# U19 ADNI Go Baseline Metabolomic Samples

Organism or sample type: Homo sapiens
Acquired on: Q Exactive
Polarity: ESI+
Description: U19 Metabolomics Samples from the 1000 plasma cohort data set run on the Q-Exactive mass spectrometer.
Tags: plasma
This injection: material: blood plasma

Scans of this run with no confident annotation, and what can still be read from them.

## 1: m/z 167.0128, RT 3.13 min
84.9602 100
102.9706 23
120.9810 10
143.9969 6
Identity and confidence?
Likely inorganic or metal-containing ion.

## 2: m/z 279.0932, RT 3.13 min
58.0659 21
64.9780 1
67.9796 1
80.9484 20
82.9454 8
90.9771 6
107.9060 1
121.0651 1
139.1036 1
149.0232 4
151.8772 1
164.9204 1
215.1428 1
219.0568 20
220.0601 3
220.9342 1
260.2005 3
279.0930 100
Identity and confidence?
The ion is C18H16OP+. This scan alone may not settle the call.

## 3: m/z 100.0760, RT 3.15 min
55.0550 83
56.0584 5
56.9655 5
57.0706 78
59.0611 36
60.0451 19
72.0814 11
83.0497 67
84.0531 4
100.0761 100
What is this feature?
C5H10NO+; most likely C5H9NO as [M+H]+. No structure assigned.
Possible structures for C5H9NO [M+H]+ (probability): 2-methylbut-2-enamide, CC=C(C)C(N)=O, p=0.18; other, p=0.82

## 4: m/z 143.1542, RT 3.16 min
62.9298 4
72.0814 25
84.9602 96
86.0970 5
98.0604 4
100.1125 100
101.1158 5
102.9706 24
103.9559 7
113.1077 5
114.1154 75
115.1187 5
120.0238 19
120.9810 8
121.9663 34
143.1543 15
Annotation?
C8H19N2+; most likely C8H18N2 as [M+H]+. No structure assigned.

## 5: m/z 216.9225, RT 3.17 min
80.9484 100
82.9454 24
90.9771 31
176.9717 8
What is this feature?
Reads as salt cluster ion (C2O2ClF3Na3+).

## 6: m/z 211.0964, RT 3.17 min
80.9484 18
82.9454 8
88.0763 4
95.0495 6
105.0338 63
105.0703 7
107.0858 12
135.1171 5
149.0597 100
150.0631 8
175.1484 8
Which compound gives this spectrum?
[M+H]+ of C11H14O4, probably 2-(2-Hydroxyethoxy)ethyl benzoate, O=C(OCCOCCO)c1ccccc1. Likely class: Benzene and substituted derivatives.
Possible structures for C11H14O4 [M+H]+ (probability): 2-(2-Hydroxyethoxy)ethyl benzoate, O=C(OCCOCCO)c1ccccc1, p=0.75; other, p=0.25

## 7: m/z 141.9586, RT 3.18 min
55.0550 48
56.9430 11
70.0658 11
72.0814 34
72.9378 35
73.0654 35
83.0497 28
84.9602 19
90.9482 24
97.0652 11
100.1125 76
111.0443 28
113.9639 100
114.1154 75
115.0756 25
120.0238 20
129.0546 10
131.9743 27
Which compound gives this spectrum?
Reads as iron adduct ion (FeC3H4NO2+). This scan alone may not settle the call.

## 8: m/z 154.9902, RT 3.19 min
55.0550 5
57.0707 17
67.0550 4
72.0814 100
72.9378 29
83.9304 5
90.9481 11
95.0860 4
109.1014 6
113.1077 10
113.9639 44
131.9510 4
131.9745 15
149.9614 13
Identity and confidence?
Reads as iron adduct ion (FeC4H7N2O+).
